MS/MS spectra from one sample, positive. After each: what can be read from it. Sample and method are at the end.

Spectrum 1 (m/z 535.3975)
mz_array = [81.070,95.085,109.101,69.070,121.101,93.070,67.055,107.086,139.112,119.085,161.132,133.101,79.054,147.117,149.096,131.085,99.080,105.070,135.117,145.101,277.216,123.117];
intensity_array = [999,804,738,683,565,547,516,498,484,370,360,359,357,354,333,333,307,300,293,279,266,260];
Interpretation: Likely formula C32H54O6 ([M+H]+, ion C32H55O6+). Estimated probability 0.73. Observed at 356 s.
Candidates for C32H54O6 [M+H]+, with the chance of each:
  C=CC=CC(C)C1OC(=O)CCC=CC(C)C(O)CC(O)C=CC(C)C(O)C(C)CC(C)CCC(O)C1C 21%
  C=CC=CC(C)C(O)C(C)C1CCC(C)CC(C)C(O)C(C)C=CC(O)CC(O)C(C)C=CCCC(=O)O1 3%
  other 76%
Fragment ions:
  277.216: C18H29O2+
  161.132: C12H17+
  149.096: C10H13O+
  147.117: C11H15+
  145.101: C11H13+
  139.112: C9H15O+
  135.117: C10H15+
  133.101: C10H13+
  131.085: C10H11+
  123.117: C9H15+
  119.085: C9H11+
  109.101: C8H13+
  107.086: C8H11+
  105.070: C8H9+
  99.080: C6H11O+
  95.085: C7H11+
  93.070: C7H9+
  81.070: C6H9+
  79.054: C6H7+
  69.070: C5H9+
  67.055: C5H7+

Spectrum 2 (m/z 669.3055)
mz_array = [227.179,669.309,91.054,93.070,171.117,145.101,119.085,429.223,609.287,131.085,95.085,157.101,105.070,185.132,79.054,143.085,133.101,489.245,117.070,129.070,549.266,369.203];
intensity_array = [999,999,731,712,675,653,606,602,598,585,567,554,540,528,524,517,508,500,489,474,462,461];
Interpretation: Ranked ion formulas (unconfirmed): C40H45O9+ (score 0.33, explains 100%). Mass differences fit C2H4O2 to 609.287, C6H12O6 to 489.245. Low-mass fragments fit 171.117 C13H15+, 157.101 C12H13+, 145.101 C11H13+, 143.085 C11H11+, 133.101 C10H13+, 131.085 C10H11+, 129.070 C10H9+, 119.085 C9H11+, 117.070 C9H9+, 105.070 C8H9+, 95.085 C7H11+, 93.070 C7H9+, 91.054 C7H7+, 79.054 C6H7+. Observed at 356 s.

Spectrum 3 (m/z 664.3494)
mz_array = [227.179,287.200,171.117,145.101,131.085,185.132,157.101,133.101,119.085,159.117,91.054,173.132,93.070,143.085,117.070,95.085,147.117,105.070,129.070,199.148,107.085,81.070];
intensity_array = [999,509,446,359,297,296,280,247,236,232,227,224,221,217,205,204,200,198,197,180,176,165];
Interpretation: Ranked ion formulas (unconfirmed): C38H50NO9+ (score 0.10, explains 100%). Low-mass fragments fit 173.132 C13H17+, 171.117 C13H15+, 159.117 C12H15+, 157.101 C12H13+, 147.117 C11H15+, 145.101 C11H13+, 143.085 C11H11+, 133.101 C10H13+, 131.085 C10H11+, 129.070 C10H9+, 119.085 C9H11+, 117.070 C9H9+, 107.085 C8H11+, 105.070 C8H9+, 95.085 C7H11+, 93.070 C7H9+, 91.054 C7H7+, 81.070 C6H9+. Observed at 356 s.

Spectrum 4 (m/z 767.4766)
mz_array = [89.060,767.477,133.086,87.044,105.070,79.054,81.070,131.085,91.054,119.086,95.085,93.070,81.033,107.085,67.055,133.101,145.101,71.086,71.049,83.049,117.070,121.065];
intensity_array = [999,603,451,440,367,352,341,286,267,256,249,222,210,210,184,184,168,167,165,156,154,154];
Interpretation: Likely formula C36H72O15 ([M+Na]+, ion C36H72NaO15+). A better scan would help confirm this. Estimated probability 0.75. Observed at 356 s.
Candidates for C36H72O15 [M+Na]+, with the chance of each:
  CCCCCCCCCC(=O)OCCOCCOCCOCCOCCOCCOCCOCCOCCOCCOCCOCCOCCO 38%
  other 62%
Fragment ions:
  767.477: C36H72NaO15+ (precursor)
  145.101: C11H13+
  133.101: C10H13+
  133.086: C6H13O3+
  131.085: C10H11+
  121.065: C8H9O+
  119.086: C9H11+
  117.070: C9H9+
  107.085: C8H11+
  105.070: C8H9+
  95.085: C7H11+
  93.070: C7H9+
  91.054: C7H7+
  89.060: C4H9O2+
  87.044: C4H7O2+
  83.049: C5H7O+
  81.070: C6H9+
  81.033: C5H5O+
  79.054: C6H7+
  71.086: C5H11+
  71.049: C4H7O+
  67.055: C5H7+

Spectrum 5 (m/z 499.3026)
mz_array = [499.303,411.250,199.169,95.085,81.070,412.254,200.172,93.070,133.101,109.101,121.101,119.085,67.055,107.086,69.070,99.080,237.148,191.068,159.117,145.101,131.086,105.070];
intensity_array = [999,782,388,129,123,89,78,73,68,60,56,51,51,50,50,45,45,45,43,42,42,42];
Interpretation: Tentative composition C28H44NaO6+. Estimated probability 0.59. Observed at 357 s.
Fragment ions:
  499.303: C28H44NaO6+ (precursor)
  237.148: C14H21O3+
  199.169: C12H23O2+
  191.068: C9H12NaO3+
  159.117: C12H15+
  145.101: C11H13+
  133.101: C10H13+
  131.086: C10H11+
  119.085: C9H11+
  109.101: C8H13+
  107.086: C8H11+
  105.070: C8H9+
  99.080: C6H11O+
  95.085: C7H11+
  93.070: C7H9+
  81.070: C6H9+
  69.070: C5H9+
  67.055: C5H7+

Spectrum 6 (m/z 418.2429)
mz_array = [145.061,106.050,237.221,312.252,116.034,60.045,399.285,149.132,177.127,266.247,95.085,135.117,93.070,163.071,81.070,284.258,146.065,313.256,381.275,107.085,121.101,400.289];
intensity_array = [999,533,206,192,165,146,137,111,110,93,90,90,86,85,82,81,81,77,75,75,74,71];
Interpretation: The ion is C20H36NO8+. A better scan would help confirm this. Estimated probability 0.97. Observed at 357 s.
Fragment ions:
  312.252: C18H34NO3+
  284.258: C17H34NO2+
  266.247: C17H32NO+
  237.221: C16H29O+
  177.127: C12H17O+
  149.132: C11H17+
  135.117: C10H15+
  107.085: C8H11+
  95.085: C7H11+
  93.070: C7H9+
  81.070: C6H9+

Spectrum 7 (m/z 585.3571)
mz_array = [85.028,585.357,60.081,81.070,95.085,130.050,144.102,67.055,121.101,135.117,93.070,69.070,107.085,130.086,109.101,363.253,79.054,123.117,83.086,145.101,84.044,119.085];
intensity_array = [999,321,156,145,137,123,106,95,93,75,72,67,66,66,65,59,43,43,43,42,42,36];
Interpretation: Low-mass fragments fit 135.117 C10H15+, 130.050 C5H8NO3+, 109.101 C8H13+, 107.085 C8H11+, 95.085 C7H11+, 93.070 C7H9+, 85.028 C4H5O2+, 81.070 C6H9+, 69.070 C5H9+, 67.055 C5H7+, 60.081 C3H10N+. Observed at 358 s.

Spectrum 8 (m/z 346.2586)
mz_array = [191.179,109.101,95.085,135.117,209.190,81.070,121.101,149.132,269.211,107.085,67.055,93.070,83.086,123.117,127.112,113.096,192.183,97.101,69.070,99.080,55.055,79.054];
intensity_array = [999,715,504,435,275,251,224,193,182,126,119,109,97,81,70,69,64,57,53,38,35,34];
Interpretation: Likely formula C18H32O5 ([M+NH4]+, ion C18H36NO5+). Estimated probability 0.96. Observed at 358 s.
Fragment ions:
  269.211: C16H29O3+ (loss of C2H7NO2)
  209.190: C14H25O+
  149.132: C11H17+
  135.117: C10H15+
  127.112: C8H15O+
  123.117: C9H15+
  113.096: C7H13O+
  109.101: C8H13+
  107.085: C8H11+
  97.101: C7H13+
  95.085: C7H11+
  93.070: C7H9+
  83.086: C6H11+
  81.070: C6H9+
  69.070: C5H9+
  67.055: C5H7+

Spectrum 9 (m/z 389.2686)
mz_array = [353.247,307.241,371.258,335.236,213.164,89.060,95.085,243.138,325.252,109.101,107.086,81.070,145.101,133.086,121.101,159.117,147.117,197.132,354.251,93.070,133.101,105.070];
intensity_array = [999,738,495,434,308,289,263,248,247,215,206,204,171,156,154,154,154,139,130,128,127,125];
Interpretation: [M+H-H2O]+ of C24H38O5; best candidate, uncertain: 3-alpha-7-beta-12-keto, CC(CCC(=O)O)C1CCC2C3C(O)CC4CC(O)CCC4(C)C3CC(=O)C12C. Class: Steroids and steroid derivatives. Estimated probability 0.69. Observed at 358 s.
Candidates, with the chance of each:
  3-alpha-7-beta-12-keto, CC(CCC(=O)O)C1CCC2C3C(O)CC4CC(O)CCC4(C)C3CC(=O)C12C as [M+H-H2O]+ 69%
  3alpha-Hydroxy-12-oxo-5beta-chol-8(14)-en-24-oic Acid, CC(CCC(=O)O)C1CCC2=C3CCC4CC(O)CCC4(C)C3CC(=O)C21C as [M+H]+ 9%
  other 22%
Fragment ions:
  371.258: C24H35O3+ (loss of H2O)
  353.247: C24H33O2+ (loss of 2 H2O)
  335.236: C24H31O+ (loss of 3 H2O)
  325.252: C23H33O+ (loss of CH2O2 + H2O)
  307.241: C23H31+ (loss of CH6O4)
  243.138: C16H19O2+
  213.164: C16H21+
  197.132: C15H17+
  159.117: C12H15+
  147.117: C11H15+
  145.101: C11H13+
  133.101: C10H13+
  109.101: C8H13+
  107.086: C8H11+
  105.070: C8H9+
  95.085: C7H11+
  93.070: C7H9+
  81.070: C6H9+

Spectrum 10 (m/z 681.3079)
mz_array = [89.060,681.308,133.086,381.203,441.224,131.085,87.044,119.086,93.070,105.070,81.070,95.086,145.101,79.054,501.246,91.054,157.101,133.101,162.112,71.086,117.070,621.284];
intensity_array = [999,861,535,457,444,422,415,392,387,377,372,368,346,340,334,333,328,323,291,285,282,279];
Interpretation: Ranked ion formulas (unconfirmed): C29H49N2O16+ (score 0.11, explains 100%). Mass differences fit C6H12O6 to 501.246. Low-mass fragments fit 157.101 C12H13+, 145.101 C11H13+, 133.101 C10H13+, 131.085 C10H11+, 119.086 C9H11+, 117.070 C9H9+, 105.070 C8H9+, 95.086 C7H11+, 93.070 C7H9+, 91.054 C7H7+, 89.060 C4H9O2+, 87.044 C4H7O2+, 81.070 C6H9+, 79.054 C6H7+, 71.086 C5H11+. Observed at 359 s.

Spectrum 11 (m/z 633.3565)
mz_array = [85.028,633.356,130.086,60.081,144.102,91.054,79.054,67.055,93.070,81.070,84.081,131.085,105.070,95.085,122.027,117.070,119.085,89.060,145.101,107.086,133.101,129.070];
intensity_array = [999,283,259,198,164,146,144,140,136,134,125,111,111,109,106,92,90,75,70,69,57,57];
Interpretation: Ranked ion formulas (unconfirmed): C34H53N2O7S+ (score 0.10, explains 100%). Low-mass fragments fit 145.101 C11H13+, 133.101 C10H13+, 131.085 C10H11+, 129.070 C10H9+, 119.085 C9H11+, 117.070 C9H9+, 107.086 C8H11+, 105.070 C8H9+, 95.085 C7H11+, 93.070 C7H9+, 91.054 C7H7+, 89.060 C4H9O2+, 85.028 C4H5O2+, 84.081 C5H10N+, 81.070 C6H9+, 79.054 C6H7+, 67.055 C5H7+, 60.081 C3H10N+. Observed at 359 s.

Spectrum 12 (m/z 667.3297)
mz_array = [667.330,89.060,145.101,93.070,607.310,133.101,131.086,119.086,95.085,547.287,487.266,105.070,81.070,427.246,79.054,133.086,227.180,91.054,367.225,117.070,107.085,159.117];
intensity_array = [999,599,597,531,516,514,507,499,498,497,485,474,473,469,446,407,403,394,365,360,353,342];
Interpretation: Likely formula C32H52O13 ([M+Na]+, ion C32H52NaO13+). This ion alone may not settle the call. Estimated probability 0.80. Observed at 359 s.
Fragment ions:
  667.330: C32H52NaO13+ (precursor)
  607.310: C30H48NaO11+ (loss of C2H4O2)
  487.266: C26H40NaO7+
  427.246: C24H36NaO5+
  367.225: C22H32NaO3+
  227.180: C17H23+
  159.117: C12H15+
  145.101: C11H13+
  133.101: C10H13+
  133.086: C6H13O3+
  131.086: C10H11+
  119.086: C9H11+
  117.070: C9H9+
  107.085: C8H11+
  105.070: C8H9+
  95.085: C7H11+
  93.070: C7H9+
  91.054: C7H7+
  89.060: C4H9O2+
  81.070: C6H9+
  79.054: C6H7+

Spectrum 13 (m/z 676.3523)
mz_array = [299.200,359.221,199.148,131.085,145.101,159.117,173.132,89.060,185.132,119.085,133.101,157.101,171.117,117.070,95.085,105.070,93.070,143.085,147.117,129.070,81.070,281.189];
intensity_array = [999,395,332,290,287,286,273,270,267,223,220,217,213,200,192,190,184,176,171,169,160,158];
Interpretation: Ranked ion formulas (unconfirmed): C32H54NO14+ (score 0.60, explains 100%). If right, neutral C32H50O14, [M+NH4]+. Assuming C32H54NO14+: main product ions: 359.221 C22H31O4+, 299.200 C20H27O2+, 281.189 C20H25O+, 199.148 C15H19+, 185.132 C14H17+, 173.132 C13H17+, 171.117 C13H15+, 159.117 C12H15+, 157.101 C12H13+, 147.117 C11H15+, 145.101 C11H13+, 143.085 C11H11+, 133.101 C10H13+, 131.085 C10H11+, 129.070 C10H9+, 119.085 C9H11+, 117.070 C9H9+, 105.070 C8H9+, 95.085 C7H11+, 93.070 C7H9+, 89.060 C4H9O2+, 81.070 C6H9+. Observed at 360 s.

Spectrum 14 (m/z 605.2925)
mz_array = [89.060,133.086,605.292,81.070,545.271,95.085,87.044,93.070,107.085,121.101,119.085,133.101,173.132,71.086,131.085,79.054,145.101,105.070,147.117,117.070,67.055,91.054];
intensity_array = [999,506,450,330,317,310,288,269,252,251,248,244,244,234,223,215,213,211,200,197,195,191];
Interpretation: Ranked ion formulas (unconfirmed): C25H50O14P+ (score 0.18, explains 100%). Mass differences fit C2H4O2 to 545.271. Low-mass fragments fit 173.132 C13H17+, 147.117 C11H15+, 145.101 C11H13+, 133.101 C10H13+, 131.085 C10H11+, 119.085 C9H11+, 117.070 C9H9+, 107.085 C8H11+, 105.070 C8H9+, 95.085 C7H11+, 93.070 C7H9+, 91.054 C7H7+, 89.060 C4H9O2+, 87.044 C4H7O2+, 81.070 C6H9+, 79.054 C6H7+, 71.086 C5H11+, 67.055 C5H7+. Observed at 361 s.

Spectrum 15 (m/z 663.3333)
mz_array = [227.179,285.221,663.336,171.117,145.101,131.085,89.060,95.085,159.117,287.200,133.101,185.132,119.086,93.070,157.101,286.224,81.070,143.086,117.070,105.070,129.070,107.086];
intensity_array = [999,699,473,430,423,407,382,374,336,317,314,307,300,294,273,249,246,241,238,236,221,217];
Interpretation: Ranked ion formulas (unconfirmed): C30H51N2O14+ (score 0.19, explains 100%). Low-mass fragments fit 171.117 C13H15+, 159.117 C12H15+, 157.101 C12H13+, 145.101 C11H13+, 143.086 C11H11+, 133.101 C10H13+, 131.085 C10H11+, 129.070 C10H9+, 119.086 C9H11+, 117.070 C9H9+, 107.086 C8H11+, 105.070 C8H9+, 95.085 C7H11+, 93.070 C7H9+, 89.060 C4H9O2+, 81.070 C6H9+. Observed at 361 s.

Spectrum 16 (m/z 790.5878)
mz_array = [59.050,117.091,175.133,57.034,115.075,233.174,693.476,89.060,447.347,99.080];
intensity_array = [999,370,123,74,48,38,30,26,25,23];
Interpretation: [M+NH4]+ of C39H80O14, probably CC(O)COC(C)COC(C)COC(C)COC(C)COC(C)COC(C)COC(C)COC(C)COC(C)COC(C)COC(C)COC(C)CO. Class: Organooxygen compounds. Estimated probability 0.77. Observed at 362 s.
Candidates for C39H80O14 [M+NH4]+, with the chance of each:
  CC(O)COC(C)COC(C)COC(C)COC(C)COC(C)COC(C)COC(C)COC(C)COC(C)COC(C)COC(C)COC(C)CO 77%
  other 23%
Fragment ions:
  175.133: C9H19O3+
  117.091: C6H13O2+
  115.075: C6H11O2+
  59.050: C3H7O+
  57.034: C3H5O+

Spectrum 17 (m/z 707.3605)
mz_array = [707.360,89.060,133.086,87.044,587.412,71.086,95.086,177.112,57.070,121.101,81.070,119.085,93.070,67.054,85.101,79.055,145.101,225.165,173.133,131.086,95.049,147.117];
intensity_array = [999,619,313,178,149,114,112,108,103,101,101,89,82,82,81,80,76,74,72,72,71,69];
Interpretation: Ranked ion formulas (unconfirmed): C37H55O13+ (score 0.28, explains 94%); C35H56NaO13+ (score 0.13, explains 94%). Low-mass fragments fit 173.133 C13H17+, 147.117 C11H15+, 145.101 C11H13+, 131.086 C10H11+, 119.085 C9H11+, 95.086 C7H11+, 93.070 C7H9+, 89.060 C4H9O2+, 87.044 C4H7O2+, 85.101 C6H13+, 81.070 C6H9+, 79.055 C6H7+, 71.086 C5H11+, 67.054 C5H7+, 57.070 C4H9+. Observed at 362 s.

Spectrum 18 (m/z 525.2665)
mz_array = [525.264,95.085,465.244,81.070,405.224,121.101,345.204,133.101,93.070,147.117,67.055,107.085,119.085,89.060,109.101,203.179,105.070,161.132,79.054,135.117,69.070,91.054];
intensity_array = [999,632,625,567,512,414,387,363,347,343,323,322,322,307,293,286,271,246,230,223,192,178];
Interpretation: Ranked ion formulas (unconfirmed): C22H41N2O12+ (score 0.16, explains 100%). Mass differences fit C2H4O2 to 465.244, C6H12O6 to 345.204. Low-mass fragments fit 161.132 C12H17+, 147.117 C11H15+, 135.117 C10H15+, 133.101 C10H13+, 119.085 C9H11+, 109.101 C8H13+, 107.085 C8H11+, 105.070 C8H9+, 95.085 C7H11+, 93.070 C7H9+, 91.054 C7H7+, 89.060 C4H9O2+, 81.070 C6H9+, 79.054 C6H7+, 69.070 C5H9+, 67.055 C5H7+. Observed at 363 s.

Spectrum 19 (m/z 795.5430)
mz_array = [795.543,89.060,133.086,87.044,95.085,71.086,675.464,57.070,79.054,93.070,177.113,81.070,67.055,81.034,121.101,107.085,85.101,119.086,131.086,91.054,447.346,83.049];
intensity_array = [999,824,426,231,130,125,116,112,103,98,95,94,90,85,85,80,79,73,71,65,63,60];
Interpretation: [M+Na]+ of C39H80O14, probably CC(O)COC(C)COC(C)COC(C)COC(C)COC(C)COC(C)COC(C)COC(C)COC(C)COC(C)COC(C)COC(C)CO. Class: Organooxygen compounds. This ion alone may not settle the call. Estimated probability 0.72. Observed at 363 s.
Fragment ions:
  795.543: C39H80NaO14+ (precursor)
  177.113: C8H17O4+
  133.086: C6H13O3+
  131.086: C10H11+
  119.086: C9H11+
  107.085: C8H11+
  95.085: C7H11+
  93.070: C7H9+
  91.054: C7H7+
  89.060: C4H9O2+
  87.044: C4H7O2+
  85.101: C6H13+
  83.049: C5H7O+
  81.070: C6H9+
  81.034: C5H5O+
  79.054: C6H7+
  71.086: C5H11+
  67.055: C5H7+
  57.070: C4H9+

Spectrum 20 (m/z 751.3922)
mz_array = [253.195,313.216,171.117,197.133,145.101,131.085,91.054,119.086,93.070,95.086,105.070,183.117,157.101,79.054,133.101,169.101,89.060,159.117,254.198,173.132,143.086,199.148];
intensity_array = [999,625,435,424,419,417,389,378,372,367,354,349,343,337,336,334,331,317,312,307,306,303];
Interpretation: Ranked ion formulas (unconfirmed): C39H59O14+ (score 0.09, explains 96%). Low-mass fragments fit 173.132 C13H17+, 171.117 C13H15+, 169.101 C13H13+, 159.117 C12H15+, 157.101 C12H13+, 145.101 C11H13+, 143.086 C11H11+, 133.101 C10H13+, 131.085 C10H11+, 119.086 C9H11+, 105.070 C8H9+, 95.086 C7H11+, 93.070 C7H9+, 91.054 C7H7+, 89.060 C4H9O2+, 79.054 C6H7+. Observed at 364 s.

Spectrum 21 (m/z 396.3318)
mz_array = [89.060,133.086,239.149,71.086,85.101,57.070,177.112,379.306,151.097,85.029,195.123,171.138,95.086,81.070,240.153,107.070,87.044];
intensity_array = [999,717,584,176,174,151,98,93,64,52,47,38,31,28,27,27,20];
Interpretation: [M+NH4]+ of C20H42O6; a weak lead is 2-[2-[2-[2-(2-decoxyethoxy)ethoxy]ethoxy]ethoxy]ethanol, CCCCCCCCCCOCCOCCOCCOCCOCCO or something close to it. Class: Organooxygen compounds. Estimated probability 0.51. Observed at 365 s.
Candidates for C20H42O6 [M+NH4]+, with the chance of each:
  2-[2-[2-[2-(2-decoxyethoxy)ethoxy]ethoxy]ethoxy]ethanol, CCCCCCCCCCOCCOCCOCCOCCOCCO 51%
  CCCCC(C)CCCCOCCOCCOCCOCCOCCO 6%
  CCCCCCC(C)CCOCCOCCOCCOCCOCCO 5%
  CC(C)CCCCCCCOCCOCCOCCOCCOCCO 4%
  CCCCCC(C)CCCOCCOCCOCCOCCOCCO 4%
  other 30%
Fragment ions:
  379.306: C20H43O6+ (loss of NH3)
  239.149: C10H23O6+
  195.123: C8H19O5+
  177.112: C8H17O4+
  151.097: C6H15O4+
  133.086: C6H13O3+
  89.060: C4H9O2+
  85.101: C6H13+
  85.029: C4H5O2+
  71.086: C5H11+
  57.070: C4H9+

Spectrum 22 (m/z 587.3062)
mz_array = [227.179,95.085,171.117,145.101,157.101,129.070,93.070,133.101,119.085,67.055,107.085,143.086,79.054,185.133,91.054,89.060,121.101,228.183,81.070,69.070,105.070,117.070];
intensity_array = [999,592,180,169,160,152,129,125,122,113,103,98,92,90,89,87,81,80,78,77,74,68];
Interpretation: Tentative composition C29H47O12+. Estimated probability 0.59. Observed at 365 s.
Fragment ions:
  227.179: C17H23+
  185.133: C14H17+
  171.117: C13H15+
  157.101: C12H13+
  145.101: C11H13+
  143.086: C11H11+
  133.101: C10H13+
  129.070: C10H9+
  119.085: C9H11+
  117.070: C9H9+
  107.085: C8H11+
  105.070: C8H9+
  95.085: C7H11+
  93.070: C7H9+
  91.054: C7H7+
  89.060: C4H9O2+
  81.070: C6H9+
  79.054: C6H7+
  69.070: C5H9+
  67.055: C5H7+

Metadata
Species: Homo sapiens
Acquired on: Q Exactive
Study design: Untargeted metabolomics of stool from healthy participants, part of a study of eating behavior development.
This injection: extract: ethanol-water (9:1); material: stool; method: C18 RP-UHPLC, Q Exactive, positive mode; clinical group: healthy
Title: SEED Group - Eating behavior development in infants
